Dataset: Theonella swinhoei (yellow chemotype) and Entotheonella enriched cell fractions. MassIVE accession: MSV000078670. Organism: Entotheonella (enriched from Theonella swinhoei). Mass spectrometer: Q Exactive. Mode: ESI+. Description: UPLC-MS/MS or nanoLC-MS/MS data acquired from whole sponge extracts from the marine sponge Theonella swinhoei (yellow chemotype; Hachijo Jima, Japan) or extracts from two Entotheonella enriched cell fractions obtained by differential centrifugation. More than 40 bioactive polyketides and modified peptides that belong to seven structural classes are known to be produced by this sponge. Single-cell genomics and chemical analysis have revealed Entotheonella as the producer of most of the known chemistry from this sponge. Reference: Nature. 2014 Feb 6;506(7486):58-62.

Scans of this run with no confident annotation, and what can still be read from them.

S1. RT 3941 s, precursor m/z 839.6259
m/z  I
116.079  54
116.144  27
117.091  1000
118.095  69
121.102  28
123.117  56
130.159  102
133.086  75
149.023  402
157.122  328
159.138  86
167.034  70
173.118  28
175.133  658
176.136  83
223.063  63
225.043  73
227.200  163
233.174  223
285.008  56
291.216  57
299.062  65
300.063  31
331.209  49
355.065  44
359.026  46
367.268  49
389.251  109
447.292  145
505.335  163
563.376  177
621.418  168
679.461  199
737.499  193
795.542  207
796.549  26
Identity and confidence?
Low-mass fragments fit 130.159 C8H20N+, 123.117 C9H15+, 117.091 C6H13O2+.

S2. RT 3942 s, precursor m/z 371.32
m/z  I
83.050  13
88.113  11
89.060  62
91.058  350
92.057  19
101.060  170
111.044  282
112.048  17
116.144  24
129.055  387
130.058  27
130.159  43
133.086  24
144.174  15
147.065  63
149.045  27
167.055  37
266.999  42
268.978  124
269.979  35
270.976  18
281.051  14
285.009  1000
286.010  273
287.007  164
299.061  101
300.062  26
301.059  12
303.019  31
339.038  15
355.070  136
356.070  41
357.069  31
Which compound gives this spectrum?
Likely siloxane background ion.

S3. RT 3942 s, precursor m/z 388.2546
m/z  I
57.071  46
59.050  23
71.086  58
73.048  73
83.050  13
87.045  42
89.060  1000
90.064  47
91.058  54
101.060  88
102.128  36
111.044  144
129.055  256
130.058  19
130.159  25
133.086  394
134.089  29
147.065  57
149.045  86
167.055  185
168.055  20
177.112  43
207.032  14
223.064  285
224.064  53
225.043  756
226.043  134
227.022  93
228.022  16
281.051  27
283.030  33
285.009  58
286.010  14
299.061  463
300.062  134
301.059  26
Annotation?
Low-mass fragments fit 129.055 C6H9O3+, 111.044 C6H7O2+, 101.060 C5H9O2+, 89.060 C4H9O2+, 71.086 C5H11+. Often a marker: 89.060 (polyethylene glycol unit); isomers are possible.

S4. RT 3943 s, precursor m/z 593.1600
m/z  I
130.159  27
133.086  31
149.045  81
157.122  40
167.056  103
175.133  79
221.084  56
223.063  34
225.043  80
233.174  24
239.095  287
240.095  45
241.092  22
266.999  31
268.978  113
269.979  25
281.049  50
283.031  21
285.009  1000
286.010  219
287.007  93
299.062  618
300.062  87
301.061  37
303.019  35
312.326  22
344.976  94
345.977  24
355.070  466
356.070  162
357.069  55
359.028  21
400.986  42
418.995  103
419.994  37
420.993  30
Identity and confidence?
Likely siloxane background ion.

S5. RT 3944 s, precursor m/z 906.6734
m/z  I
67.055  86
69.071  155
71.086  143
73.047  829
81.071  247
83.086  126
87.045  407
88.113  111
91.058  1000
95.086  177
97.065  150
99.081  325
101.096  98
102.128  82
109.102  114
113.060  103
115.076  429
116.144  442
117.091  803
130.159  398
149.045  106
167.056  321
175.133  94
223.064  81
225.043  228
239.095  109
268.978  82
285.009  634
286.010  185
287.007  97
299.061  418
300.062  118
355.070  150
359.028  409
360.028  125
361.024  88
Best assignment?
Low-mass fragments fit 149.045 C5H9O5+, 130.159 C8H20N+, 117.091 C6H13O2+, 116.144 C7H18N+, 115.076 C6H11O2+, 113.060 C6H9O2+, 109.102 C8H13+, 102.128 C6H16N+, 101.096 C6H13O+, 99.081 C6H11O+, 97.065 C6H9O+, 95.086 C7H11+, 88.113 C5H14N+, 87.045 C4H7O2+, 83.086 C6H11+, 81.071 C6H9+, 71.086 C5H11+, 69.071 C5H9+, 67.055 C5H7+.

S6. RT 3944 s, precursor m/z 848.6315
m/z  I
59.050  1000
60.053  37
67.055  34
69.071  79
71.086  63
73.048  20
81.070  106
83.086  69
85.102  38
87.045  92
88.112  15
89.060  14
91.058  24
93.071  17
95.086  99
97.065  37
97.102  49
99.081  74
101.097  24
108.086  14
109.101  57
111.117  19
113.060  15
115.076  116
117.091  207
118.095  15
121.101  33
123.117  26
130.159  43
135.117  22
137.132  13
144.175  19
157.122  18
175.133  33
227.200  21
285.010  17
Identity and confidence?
Low-mass fragments fit 117.091 C6H13O2+, 115.076 C6H11O2+, 109.101 C8H13+, 99.081 C6H11O+, 95.086 C7H11+, 87.045 C4H7O2+, 83.086 C6H11+, 81.070 C6H9+, 71.086 C5H11+, 69.071 C5H9+, 59.050 C3H7O+.

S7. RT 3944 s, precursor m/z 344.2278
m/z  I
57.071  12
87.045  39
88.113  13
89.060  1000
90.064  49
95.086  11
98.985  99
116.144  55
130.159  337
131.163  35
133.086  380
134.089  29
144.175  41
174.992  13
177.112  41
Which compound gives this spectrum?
Low-mass fragments fit 130.159 C8H20N+, 116.144 C7H18N+, 89.060 C4H9O2+. Often a marker: 89.060 (polyethylene glycol unit); isomers are possible.

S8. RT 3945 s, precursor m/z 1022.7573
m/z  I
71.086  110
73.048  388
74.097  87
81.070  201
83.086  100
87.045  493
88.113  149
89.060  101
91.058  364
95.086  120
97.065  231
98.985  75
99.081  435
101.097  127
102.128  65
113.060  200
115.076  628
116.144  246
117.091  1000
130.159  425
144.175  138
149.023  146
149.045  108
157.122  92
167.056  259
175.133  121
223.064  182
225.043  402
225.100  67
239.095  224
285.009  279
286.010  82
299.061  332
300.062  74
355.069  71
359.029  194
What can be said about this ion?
Low-mass fragments fit 130.159 C8H20N+, 117.091 C6H13O2+, 116.144 C7H18N+, 115.076 C6H11O2+, 113.060 C6H9O2+, 102.128 C6H16N+, 101.097 C6H13O+, 99.081 C6H11O+, 97.065 C6H9O+, 95.086 C7H11+, 89.060 C4H9O2+, 88.113 C5H14N+, 87.045 C4H7O2+, 83.086 C6H11+, 81.070 C6H9+, 74.097 C4H12N+, 71.086 C5H11+.

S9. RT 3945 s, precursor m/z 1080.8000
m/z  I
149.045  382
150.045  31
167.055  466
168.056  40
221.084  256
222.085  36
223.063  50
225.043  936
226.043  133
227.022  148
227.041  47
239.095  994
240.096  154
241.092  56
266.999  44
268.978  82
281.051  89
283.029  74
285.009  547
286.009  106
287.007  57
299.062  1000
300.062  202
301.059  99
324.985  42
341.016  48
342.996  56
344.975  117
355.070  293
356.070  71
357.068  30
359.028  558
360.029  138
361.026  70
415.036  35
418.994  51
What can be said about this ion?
Likely siloxane background ion.

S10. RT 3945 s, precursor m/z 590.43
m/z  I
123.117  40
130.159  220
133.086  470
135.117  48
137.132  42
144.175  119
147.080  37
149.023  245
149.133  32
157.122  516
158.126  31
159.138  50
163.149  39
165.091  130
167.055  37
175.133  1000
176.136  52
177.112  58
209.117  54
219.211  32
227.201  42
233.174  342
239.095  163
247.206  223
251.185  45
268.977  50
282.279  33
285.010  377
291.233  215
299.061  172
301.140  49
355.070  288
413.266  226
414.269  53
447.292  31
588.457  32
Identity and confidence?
Low-mass fragments fit 144.175 C9H22N+, 130.159 C8H20N+.

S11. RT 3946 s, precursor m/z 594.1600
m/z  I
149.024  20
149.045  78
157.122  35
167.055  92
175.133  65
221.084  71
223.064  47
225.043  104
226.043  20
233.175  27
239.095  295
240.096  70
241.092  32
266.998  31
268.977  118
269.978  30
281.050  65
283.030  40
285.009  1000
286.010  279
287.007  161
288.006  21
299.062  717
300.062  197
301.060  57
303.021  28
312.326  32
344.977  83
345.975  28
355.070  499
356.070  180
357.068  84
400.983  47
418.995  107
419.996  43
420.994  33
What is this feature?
Likely siloxane background ion.

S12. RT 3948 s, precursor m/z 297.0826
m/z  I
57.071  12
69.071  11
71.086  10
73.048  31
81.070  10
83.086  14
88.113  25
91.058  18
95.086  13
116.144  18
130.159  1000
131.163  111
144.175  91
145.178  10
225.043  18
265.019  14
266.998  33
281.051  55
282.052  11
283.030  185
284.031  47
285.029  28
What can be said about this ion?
Not annotated.

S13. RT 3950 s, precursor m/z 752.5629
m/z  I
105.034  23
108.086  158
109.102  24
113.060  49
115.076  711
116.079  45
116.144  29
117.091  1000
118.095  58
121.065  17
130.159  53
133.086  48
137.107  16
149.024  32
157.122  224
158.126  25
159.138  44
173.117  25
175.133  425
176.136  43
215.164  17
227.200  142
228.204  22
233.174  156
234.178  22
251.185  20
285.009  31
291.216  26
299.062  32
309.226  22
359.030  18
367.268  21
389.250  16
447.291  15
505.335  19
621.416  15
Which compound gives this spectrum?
Low-mass fragments fit 130.159 C8H20N+, 117.091 C6H13O2+, 115.076 C6H11O2+.

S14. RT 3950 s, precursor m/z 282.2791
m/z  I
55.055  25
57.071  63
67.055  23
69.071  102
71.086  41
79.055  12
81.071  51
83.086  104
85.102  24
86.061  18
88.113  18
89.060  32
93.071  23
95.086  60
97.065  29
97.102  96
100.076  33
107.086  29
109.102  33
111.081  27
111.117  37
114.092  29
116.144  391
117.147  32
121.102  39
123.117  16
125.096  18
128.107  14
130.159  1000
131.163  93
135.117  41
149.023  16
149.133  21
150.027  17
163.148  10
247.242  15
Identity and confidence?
Low-mass fragments fit 130.159 C8H20N+, 116.144 C7H18N+, 97.102 C7H13+, 95.086 C7H11+, 83.086 C6H11+, 81.071 C6H9+, 69.071 C5H9+. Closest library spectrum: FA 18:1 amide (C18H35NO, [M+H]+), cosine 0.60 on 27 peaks; too weak to name it.

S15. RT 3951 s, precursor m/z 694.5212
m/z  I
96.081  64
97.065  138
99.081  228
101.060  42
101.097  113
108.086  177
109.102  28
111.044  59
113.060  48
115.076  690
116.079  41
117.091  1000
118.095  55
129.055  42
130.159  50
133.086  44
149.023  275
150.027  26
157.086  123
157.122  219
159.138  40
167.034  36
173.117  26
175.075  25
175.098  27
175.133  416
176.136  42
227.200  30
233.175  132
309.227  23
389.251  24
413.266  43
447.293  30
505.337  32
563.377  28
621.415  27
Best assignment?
Low-mass fragments fit 157.086 C8H13O3+, 130.159 C8H20N+, 117.091 C6H13O2+, 115.076 C6H11O2+, 111.044 C6H7O2+, 101.097 C6H13O+, 99.081 C6H11O+, 97.065 C6H9O+, 96.081 C6H10N+.
